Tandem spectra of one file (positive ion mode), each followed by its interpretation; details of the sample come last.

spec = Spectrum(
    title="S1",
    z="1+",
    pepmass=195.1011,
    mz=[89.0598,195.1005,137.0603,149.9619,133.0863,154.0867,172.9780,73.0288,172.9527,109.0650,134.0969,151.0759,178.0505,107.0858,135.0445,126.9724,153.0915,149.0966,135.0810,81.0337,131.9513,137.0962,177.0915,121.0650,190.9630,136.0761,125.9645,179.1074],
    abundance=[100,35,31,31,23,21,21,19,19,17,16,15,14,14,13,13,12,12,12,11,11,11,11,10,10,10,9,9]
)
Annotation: Ion formula probably C11H15O3+. This spectrum alone may not be enough to confirm it. (p = 0.65). RT = 1.1 min.
Assigned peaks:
  73.0288 C3H5O2+
  81.0337 C5H5O+
  107.0858 C8H11+ (C3H4O3 lost)
  109.0650 C7H9O+ (C4H6O2 lost)
  121.0650 C8H9O+ (C3H6O2 lost)
  135.0445 C8H7O2+ (C3H8O lost)
  135.0810 C9H11O+ (C2H4O2 lost)
  137.0603 C8H9O2+ (C3H6O lost)
  149.0966 C10H13O+ (CH2O2 lost)
  151.0759 C9H11O2+ (C2H4O lost)
  153.0915 C9H13O2+ (C2H2O lost)
  177.0915 C11H13O2+ (H2O lost)
  195.1005 precursor

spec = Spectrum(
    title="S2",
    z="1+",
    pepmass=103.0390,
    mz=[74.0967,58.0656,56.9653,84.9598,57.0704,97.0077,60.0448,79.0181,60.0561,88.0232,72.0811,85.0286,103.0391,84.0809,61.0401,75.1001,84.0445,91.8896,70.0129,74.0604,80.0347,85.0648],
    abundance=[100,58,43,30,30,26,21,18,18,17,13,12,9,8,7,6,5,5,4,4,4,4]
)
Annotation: Ion formula probably C4H7O3+. May be an in-source fragment. RT = 1.2 min

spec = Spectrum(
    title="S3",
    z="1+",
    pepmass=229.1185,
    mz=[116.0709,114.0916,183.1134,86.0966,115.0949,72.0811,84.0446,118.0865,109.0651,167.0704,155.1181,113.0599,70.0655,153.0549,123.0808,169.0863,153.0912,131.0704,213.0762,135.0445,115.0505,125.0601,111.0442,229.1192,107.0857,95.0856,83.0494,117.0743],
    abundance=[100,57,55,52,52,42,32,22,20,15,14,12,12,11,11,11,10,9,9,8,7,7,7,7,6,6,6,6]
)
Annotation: Tentatively Pyroglutamylvaline, CC(C)C(NC(=O)C1CCC(=O)N1)C(=O)O or a related isomer (C10H16N2O4, [M+H]+). Class: Carboxylic acids and derivatives. (p = 0.54). RT = 1.0 min.
Assigned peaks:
  70.0655 C4H8N+
  72.0811 C4H10N+
  83.0494 C5H7O+
  84.0446 C4H6NO+
  86.0966 C5H12N+
  95.0856 C7H11+
  107.0857 C8H11+
  109.0651 C7H9O+
  111.0442 C6H7O2+
  113.0599 C6H9O2+
  114.0916 C6H12NO+
  115.0505 C4H7N2O2+
  116.0709 C5H10NO2+
  118.0865 C5H12NO2+
  125.0601 C7H9O2+
  131.0704 C6H11O3+ (C4H6N2O lost)
  135.0445 C8H7O2+ (C2H10N2O2 lost)
  153.0549 C8H9O3+ (C2H8N2O lost)
  153.0912 C9H13O2+ (CH4N2O2 lost)
  155.1181 C8H15N2O+ (C2H2O3 lost)
  167.0704 C9H11O3+ (CH6N2O lost)
  169.0863 C9H13O3+ (CH4N2O lost)
  183.1134 C9H15N2O2+ (CH2O2 lost)
  229.1192 precursor
Possible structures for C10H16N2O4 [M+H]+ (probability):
  Pyroglutamylvaline, CC(C)C(NC(=O)C1CCC(=O)N1)C(=O)O: 8%
  3-(3,6-dioxo-5-propan-2-ylpiperazin-2-yl)propanoic acid, CC(C)C1NC(=O)C(CCC(=O)O)NC1=O: 5%
  something else: 87%

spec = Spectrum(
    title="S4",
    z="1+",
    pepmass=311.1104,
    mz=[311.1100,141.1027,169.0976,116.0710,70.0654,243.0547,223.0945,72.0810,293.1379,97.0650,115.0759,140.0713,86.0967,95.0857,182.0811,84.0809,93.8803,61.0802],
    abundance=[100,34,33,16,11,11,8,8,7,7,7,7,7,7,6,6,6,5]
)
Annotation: Tentative formulas, best first: C11H15N6O5+ (score 0.54, explains 80%). The first would be C11H14N6O5 as [M+H]+. Under C11H15N6O5+: assigned ions: 223.0945 C8H11N6O2+, 169.0976 C8H13N2O2+, 141.1027 C7H13N2O+, 140.0713 C7H10NO2+, 116.0710 C5H10NO2+, 115.0759 C6H11O2+, 97.0650 C6H9O+, 95.0857 C7H11+, 86.0967 C5H12N+, 84.0809 C5H10N+, 72.0810 C4H10N+, 70.0654 C4H8N+. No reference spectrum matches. RT = 1.2 min

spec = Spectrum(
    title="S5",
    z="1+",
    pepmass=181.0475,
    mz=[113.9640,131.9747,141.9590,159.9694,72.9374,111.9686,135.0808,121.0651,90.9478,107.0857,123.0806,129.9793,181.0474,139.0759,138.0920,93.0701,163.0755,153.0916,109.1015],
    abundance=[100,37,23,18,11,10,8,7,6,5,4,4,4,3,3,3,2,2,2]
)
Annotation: Ion formula probably C7H10NaO4+. This ion alone may not settle the call. Much of the strong signal is not assigned to this ion. RT = 0.6 min

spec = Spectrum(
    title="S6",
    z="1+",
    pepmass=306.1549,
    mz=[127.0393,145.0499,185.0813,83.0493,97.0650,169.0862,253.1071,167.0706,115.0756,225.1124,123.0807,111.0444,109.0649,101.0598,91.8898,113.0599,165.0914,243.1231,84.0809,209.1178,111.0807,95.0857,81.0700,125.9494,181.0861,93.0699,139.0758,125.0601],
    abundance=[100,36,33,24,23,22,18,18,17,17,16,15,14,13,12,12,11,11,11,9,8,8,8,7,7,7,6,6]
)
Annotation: Ion C13H24NO7+, likely [M+NH4]+ of C13H20O7; structure open. (p = 0.89). RT = 1.7 min.
Assigned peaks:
  81.0700 C6H9+
  83.0493 C5H7O+
  93.0699 C7H9+
  95.0857 C7H11+
  97.0650 C6H9O+
  101.0598 C5H9O2+
  109.0649 C7H9O+
  111.0444 C6H7O2+
  111.0807 C7H11O+
  113.0599 C6H9O2+
  115.0756 C6H11O2+
  125.0601 C7H9O2+
  127.0393 C6H7O3+
  139.0758 C8H11O2+
  145.0499 C6H9O4+
  165.0914 C10H13O2+
  167.0706 C9H11O3+
  169.0862 C9H13O3+
  181.0861 C10H13O3+
  185.0813 C9H13O4+
  209.1178 C12H17O3+ (CH7NO4 lost)
  225.1124 C12H17O4+ (CH7NO3 lost)
  243.1231 C12H19O5+ (CH5NO2 lost)
  253.1071 C13H17O5+ (2 H2O + NH3 lost)

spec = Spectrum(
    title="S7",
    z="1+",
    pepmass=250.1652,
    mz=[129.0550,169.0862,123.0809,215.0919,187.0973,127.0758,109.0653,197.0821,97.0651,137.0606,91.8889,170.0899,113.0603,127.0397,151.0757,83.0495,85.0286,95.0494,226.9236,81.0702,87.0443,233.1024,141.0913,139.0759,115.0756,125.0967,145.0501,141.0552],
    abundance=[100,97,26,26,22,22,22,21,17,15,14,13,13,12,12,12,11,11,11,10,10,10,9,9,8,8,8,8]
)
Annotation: Ion C11H24NO5+, likely [M+NH4]+ of C11H20O5; structure open. (p = 0.88). RT = 0.7 min.
Assigned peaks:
  81.0702 C6H9+
  83.0495 C5H7O+
  85.0286 C4H5O2+
  87.0443 C4H7O2+
  95.0494 C6H7O+
  97.0651 C6H9O+
  109.0653 C7H9O+
  113.0603 C6H9O2+
  115.0756 C6H11O2+
  125.0967 C8H13O+
  127.0397 C6H7O3+
  127.0758 C7H11O2+
  129.0550 C6H9O3+
  137.0606 C8H9O2+
  139.0759 C8H11O2+
  141.0913 C8H13O2+
  151.0757 C9H11O2+ (C2H13NO3 lost)
  169.0862 C9H13O3+ (C2H11NO2 lost)
  187.0973 C9H15O4+ (C2H9NO lost)

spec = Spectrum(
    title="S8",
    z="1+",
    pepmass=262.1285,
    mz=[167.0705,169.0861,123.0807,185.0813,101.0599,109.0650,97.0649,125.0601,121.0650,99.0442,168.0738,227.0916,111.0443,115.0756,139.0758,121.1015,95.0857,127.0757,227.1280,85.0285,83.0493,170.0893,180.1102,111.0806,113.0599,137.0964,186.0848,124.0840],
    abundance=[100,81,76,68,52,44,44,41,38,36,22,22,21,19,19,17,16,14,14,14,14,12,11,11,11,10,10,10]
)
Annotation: Ion C11H20NO6+, likely [M+NH4]+ of C11H16O6; structure open. (p = 0.88). RT = 2.4 min.
Assigned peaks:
  83.0493 C5H7O+
  85.0285 C4H5O2+
  95.0857 C7H11+
  97.0649 C6H9O+
  99.0442 C5H7O2+
  101.0599 C5H9O2+
  109.0650 C7H9O+
  111.0443 C6H7O2+
  111.0806 C7H11O+
  113.0599 C6H9O2+
  115.0756 C6H11O2+
  121.0650 C8H9O+
  125.0601 C7H9O2+
  127.0757 C7H11O2+
  139.0758 C8H11O2+
  167.0705 C9H11O3+ (C2H9NO3 lost)
  169.0861 C9H13O3+ (C2H7NO3 lost)
  185.0813 C9H13O4+ (C2H7NO2 lost)
  227.0916 C11H15O5+ (H2O + NH3 lost)

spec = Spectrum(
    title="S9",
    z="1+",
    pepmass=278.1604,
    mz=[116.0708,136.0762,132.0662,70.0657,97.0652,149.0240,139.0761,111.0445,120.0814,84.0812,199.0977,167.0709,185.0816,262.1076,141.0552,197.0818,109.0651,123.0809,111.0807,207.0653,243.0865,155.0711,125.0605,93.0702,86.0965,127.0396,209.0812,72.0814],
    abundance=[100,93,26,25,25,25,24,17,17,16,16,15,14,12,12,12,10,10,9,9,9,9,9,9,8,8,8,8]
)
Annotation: Ion formula probably C12H24NO6+. (p = 0.56). RT = 0.7 min.
Assigned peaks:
  70.0657 C4H8N+
  72.0814 C4H10N+
  84.0812 C5H10N+
  86.0965 C5H12N+
  93.0702 C7H9+
  97.0652 C6H9O+
  109.0651 C7H9O+
  111.0445 C6H7O2+
  111.0807 C7H11O+
  116.0708 C5H10NO2+
  120.0814 C8H10N+
  125.0605 C7H9O2+
  127.0396 C6H7O3+
  132.0662 C5H10NO3+
  136.0762 C8H10NO+
  139.0761 C8H11O2+
  141.0552 C7H9O3+
  149.0240 C8H5O3+
  167.0709 C9H11O3+
  185.0816 C9H13O4+ (C3H11NO2 lost)
  197.0818 C10H13O4+ (C2H11NO2 lost)
  199.0977 C10H15O4+ (C2H9NO2 lost)

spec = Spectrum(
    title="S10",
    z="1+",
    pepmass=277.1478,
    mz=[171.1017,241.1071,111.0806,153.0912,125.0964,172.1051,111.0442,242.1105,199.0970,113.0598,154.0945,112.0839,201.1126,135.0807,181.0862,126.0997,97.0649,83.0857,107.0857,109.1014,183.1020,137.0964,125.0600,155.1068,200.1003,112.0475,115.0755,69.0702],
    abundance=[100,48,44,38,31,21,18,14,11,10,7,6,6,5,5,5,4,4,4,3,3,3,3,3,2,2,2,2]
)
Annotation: Ion C12H22NO6+, likely [M+NH4]+ of C12H18O6; structure open. What was isolated is the M+1 isotope of that ion. (p = 0.88). RT = 3.0 min

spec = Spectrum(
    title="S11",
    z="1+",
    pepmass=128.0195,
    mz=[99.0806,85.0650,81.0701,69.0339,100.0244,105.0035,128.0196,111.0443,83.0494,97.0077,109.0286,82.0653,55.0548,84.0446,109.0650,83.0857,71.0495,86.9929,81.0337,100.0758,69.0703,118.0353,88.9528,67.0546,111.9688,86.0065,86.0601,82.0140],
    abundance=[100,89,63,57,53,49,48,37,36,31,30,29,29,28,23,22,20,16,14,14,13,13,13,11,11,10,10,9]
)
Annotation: Losses from the precursor: CO to 100.0244. Formula: undetermined. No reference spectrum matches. RT = 1.8 min

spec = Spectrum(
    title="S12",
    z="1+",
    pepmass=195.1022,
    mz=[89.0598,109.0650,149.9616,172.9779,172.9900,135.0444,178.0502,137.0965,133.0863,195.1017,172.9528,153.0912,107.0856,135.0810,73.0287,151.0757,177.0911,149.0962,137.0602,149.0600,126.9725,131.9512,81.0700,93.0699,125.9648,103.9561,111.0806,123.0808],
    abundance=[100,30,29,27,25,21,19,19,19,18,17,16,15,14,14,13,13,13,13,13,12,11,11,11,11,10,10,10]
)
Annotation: Ion C11H15O3+, likely [M+H]+ of C11H14O3; structure open. A better scan would help confirm this. (p = 0.86). RT = 1.6 min.
Assigned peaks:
  73.0287 C3H5O2+
  81.0700 C6H9+
  93.0699 C7H9+
  107.0856 C8H11+ (C3H4O3 lost)
  109.0650 C7H9O+ (C4H6O2 lost)
  111.0806 C7H11O+ (C4H4O2 lost)
  135.0444 C8H7O2+ (C3H8O lost)
  135.0810 C9H11O+ (C2H4O2 lost)
  137.0602 C8H9O2+ (C3H6O lost)
  149.0600 C9H9O2+ (C2H6O lost)
  149.0962 C10H13O+ (CH2O2 lost)
  151.0757 C9H11O2+ (C2H4O lost)
  153.0912 C9H13O2+ (C2H2O lost)
  177.0911 C11H13O2+ (H2O lost)
  195.1017 precursor

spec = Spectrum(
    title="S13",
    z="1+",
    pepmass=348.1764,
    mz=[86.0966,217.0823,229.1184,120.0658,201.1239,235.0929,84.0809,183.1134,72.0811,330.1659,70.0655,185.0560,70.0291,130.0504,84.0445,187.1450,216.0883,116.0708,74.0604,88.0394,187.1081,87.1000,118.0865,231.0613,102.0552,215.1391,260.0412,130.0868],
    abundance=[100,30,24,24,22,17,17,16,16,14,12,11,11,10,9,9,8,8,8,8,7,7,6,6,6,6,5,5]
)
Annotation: Tentatively Ile-Asp-Thr, CCC(C)C(N)C(=O)NC(CC(=O)O)C(=O)NC(C(=O)O)C(C)O or a related isomer (C14H25N3O7, [M+H]+). Class: Polypeptides. (p = 0.52). RT = 0.5 min.
Assigned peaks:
  70.0291 C3H4NO+
  70.0655 C4H8N+
  72.0811 C4H10N+
  74.0604 C3H8NO+
  84.0445 C4H6NO+
  84.0809 C5H10N+
  86.0966 C5H12N+
  88.0394 C3H6NO2+
  102.0552 C4H8NO2+
  116.0708 C5H10NO2+
  118.0865 C5H12NO2+
  120.0658 C4H10NO3+
  130.0504 C5H8NO3+
  130.0868 C6H12NO2+
  183.1134 C9H15N2O2+
  185.0560 C7H9N2O4+
  187.1081 C8H15N2O3+
  187.1450 C9H19N2O2+
  201.1239 C9H17N2O3+
  215.1391 C10H19N2O3+
  217.0823 C8H13N2O5+
  229.1184 C10H17N2O4+
  231.0613 C8H11N2O6+
  235.0929 C8H15N2O6+
  330.1659 C14H24N3O6+ (H2O lost)
Possible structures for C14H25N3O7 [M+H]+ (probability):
  Ile-Asp-Thr, CCC(C)C(N)C(=O)NC(CC(=O)O)C(=O)NC(C(=O)O)C(C)O: 35%
  Leu-Asp-Thr, CC(C)CC(N)C(=O)NC(CC(=O)O)C(=O)NC(C(=O)O)C(C)O: 5%
  something else: 60%

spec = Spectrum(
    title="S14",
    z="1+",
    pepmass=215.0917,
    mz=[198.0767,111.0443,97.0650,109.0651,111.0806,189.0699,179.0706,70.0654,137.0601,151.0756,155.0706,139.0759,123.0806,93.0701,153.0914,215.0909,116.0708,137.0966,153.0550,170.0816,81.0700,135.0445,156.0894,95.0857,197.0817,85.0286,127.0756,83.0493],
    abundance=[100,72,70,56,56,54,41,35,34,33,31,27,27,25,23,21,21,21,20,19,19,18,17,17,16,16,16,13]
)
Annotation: Losses from the precursor: H2O to 197.0817, 2 H2O to 179.0706, C2H4O2 to 155.0706, CH2O2 + H2O to 151.0756. By mass alone: 170.0816 C8H12NO3+, 155.0706 C8H11O3+, 153.0550 C8H9O3+, 127.0756 C7H11O2+, 111.0806 C7H11O+, 111.0443 C6H7O2+, 109.0651 C7H9O+, 97.0650 C6H9O+, 95.0857 C7H11+, 93.0701 C7H9+, 85.0286 C4H5O2+, 83.0493 C5H7O+, 81.0700 C6H9+, 70.0654 C4H8N+. Often a marker: 70.0654 (proline immonium); isomers are possible. Formula: undetermined. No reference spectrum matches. RT = 0.7 min

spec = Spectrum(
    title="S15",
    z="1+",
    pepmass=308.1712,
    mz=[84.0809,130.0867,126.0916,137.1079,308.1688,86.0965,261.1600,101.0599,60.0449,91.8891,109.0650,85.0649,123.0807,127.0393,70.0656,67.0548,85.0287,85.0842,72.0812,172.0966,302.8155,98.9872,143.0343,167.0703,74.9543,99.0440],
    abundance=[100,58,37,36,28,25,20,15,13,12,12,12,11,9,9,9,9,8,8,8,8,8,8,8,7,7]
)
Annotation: Ion formula probably C13H26NO7+. This spectrum alone may not be enough to confirm it. (p = 0.59). RT = 0.7 min.
Assigned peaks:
  67.0548 C5H7+
  85.0287 C4H5O2+
  85.0649 C5H9O+
  99.0440 C5H7O2+
  101.0599 C5H9O2+
  109.0650 C7H9O+
  127.0393 C6H7O3+
  143.0343 C6H7O4+
  167.0703 C9H11O3+
  172.0966 C8H14NO3+
  308.1688 precursor

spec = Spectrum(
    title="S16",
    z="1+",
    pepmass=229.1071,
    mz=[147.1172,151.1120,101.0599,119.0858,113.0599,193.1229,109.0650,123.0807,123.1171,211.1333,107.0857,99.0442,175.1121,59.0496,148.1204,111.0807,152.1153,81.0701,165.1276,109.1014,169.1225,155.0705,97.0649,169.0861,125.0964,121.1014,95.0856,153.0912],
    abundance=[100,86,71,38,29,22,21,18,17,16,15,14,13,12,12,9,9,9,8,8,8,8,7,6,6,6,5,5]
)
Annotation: Ion C11H17O5+, likely [M+H]+ of C11H16O5; structure open. (p = 0.90). RT = 2.7 min.
Assigned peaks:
  59.0496 C3H7O+
  81.0701 C6H9+
  95.0856 C7H11+
  97.0649 C6H9O+
  99.0442 C5H7O2+
  101.0599 C5H9O2+
  107.0857 C8H11+
  109.0650 C7H9O+
  109.1014 C8H13+
  111.0807 C7H11O+
  113.0599 C6H9O2+
  119.0858 C9H11+
  123.1171 C9H15+
  125.0964 C8H13O+
  151.1120 C10H15O+ (CH2O4 lost)
  153.0912 C9H13O2+ (C2H4O3 lost)
  155.0705 C8H11O3+ (C3H6O2 lost)
  169.0861 C9H13O3+ (C2H4O2 lost)

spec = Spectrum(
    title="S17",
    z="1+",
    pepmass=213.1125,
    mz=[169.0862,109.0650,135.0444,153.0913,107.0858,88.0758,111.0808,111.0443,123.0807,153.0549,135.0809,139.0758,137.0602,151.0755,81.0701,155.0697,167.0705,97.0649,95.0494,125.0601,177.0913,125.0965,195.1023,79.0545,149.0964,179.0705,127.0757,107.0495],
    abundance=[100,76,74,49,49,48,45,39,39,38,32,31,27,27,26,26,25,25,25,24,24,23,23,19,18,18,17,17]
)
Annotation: Ion formula probably C11H17O4+. This spectrum alone may not be enough to confirm it. (p = 0.76). RT = 1.1 min.
Assigned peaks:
  79.0545 C6H7+
  81.0701 C6H9+
  95.0494 C6H7O+
  97.0649 C6H9O+
  107.0495 C7H7O+
  107.0858 C8H11+
  109.0650 C7H9O+
  111.0443 C6H7O2+
  111.0808 C7H11O+
  125.0601 C7H9O2+ (C4H8O2 lost)
  125.0965 C8H13O+ (C3H4O3 lost)
  127.0757 C7H11O2+ (C4H6O2 lost)
  135.0444 C8H7O2+ (C3H10O2 lost)
  135.0809 C9H11O+ (C2H6O3 lost)
  137.0602 C8H9O2+ (C3H8O2 lost)
  139.0758 C8H11O2+ (C3H6O2 lost)
  149.0964 C10H13O+ (CH2O2 + H2O lost)
  151.0755 C9H11O2+ (C2H6O2 lost)
  153.0549 C8H9O3+ (C3H8O lost)
  153.0913 C9H13O2+ (C2H4O2 lost)
  155.0697 C8H11O3+ (C3H6O lost)
  167.0705 C9H11O3+ (C2H6O lost)
  169.0862 C9H13O3+ (C2H4O lost)
  177.0913 C11H13O2+ (2 H2O lost)
  179.0705 C10H11O3+ (CH6O lost)
  195.1023 C11H15O3+ (H2O lost)

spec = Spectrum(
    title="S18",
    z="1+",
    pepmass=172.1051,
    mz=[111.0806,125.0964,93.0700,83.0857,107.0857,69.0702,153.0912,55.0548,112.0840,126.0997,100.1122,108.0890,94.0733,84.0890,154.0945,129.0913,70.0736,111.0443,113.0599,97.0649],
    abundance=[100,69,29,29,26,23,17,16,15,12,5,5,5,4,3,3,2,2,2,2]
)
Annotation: Ion C9H15O3+, likely [M+H]+ of C9H14O3; structure open. What was isolated is the M+1 isotope of that ion. (p = 0.89). RT = 2.4 min

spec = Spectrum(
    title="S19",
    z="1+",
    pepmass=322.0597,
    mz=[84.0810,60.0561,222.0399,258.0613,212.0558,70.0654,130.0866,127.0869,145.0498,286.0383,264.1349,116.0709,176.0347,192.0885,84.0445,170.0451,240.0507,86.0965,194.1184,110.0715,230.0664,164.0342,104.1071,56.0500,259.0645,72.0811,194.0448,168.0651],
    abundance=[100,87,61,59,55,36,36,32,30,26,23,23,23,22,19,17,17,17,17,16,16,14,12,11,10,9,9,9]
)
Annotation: Losses from the precursor: 2 H2O to 286.0383. By mass alone: 130.0866 C6H12NO2+, 116.0709 C5H10NO2+, 110.0715 C5H8N3+, 104.1071 C5H14NO+, 86.0965 C5H12N+, 84.0810 C5H10N+, 84.0445 C4H6NO+, 72.0811 C4H10N+, 70.0654 C4H8N+, 56.0500 C3H6N+. Often a marker: 110.0715 (histidine immonium), 86.0965 (leucine or isoleucine immonium), 84.0810 (lysine or pipecolate immonium); isomers are possible. Formula: undetermined. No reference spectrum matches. RT = 0.4 min

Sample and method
Source: Mus musculus
Mass spectrometer: Q Exactive
Run details: material: feces; treatment: mono-colonized with Bacteroides dorei
Study: Mono-Colonized GF Reporter Mice
